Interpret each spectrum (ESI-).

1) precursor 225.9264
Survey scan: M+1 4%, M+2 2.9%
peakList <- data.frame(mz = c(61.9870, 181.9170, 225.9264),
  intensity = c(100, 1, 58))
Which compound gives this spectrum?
Likely inorganic or metal-containing ion. This scan alone may not settle the call. Estimated probability 0.78. RT 618 s. Energy setting: 30.

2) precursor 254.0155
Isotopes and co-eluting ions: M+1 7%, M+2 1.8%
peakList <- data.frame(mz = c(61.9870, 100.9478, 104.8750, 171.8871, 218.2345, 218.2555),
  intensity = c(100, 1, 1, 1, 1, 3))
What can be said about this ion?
Likely inorganic or metal-containing ion. Estimated probability 0.65. RT 618 s. Energy setting: 30.

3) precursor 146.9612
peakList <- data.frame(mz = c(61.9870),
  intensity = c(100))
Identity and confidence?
Likely inorganic or metal-containing ion. This scan alone may not settle the call. Estimated probability 0.78. The spectrum may be mixed. RT 620 s. Energy setting: 30.

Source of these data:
Sample origin: Arabidopsis thaliana
MS platform: Thermo Q Exactive HF hybrid Orbitrap
Preparation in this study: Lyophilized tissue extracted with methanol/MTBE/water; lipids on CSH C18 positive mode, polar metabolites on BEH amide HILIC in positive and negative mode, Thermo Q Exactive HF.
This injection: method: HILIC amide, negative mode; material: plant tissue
Data set: Arabidopsis Nit1 knockout metabolomics
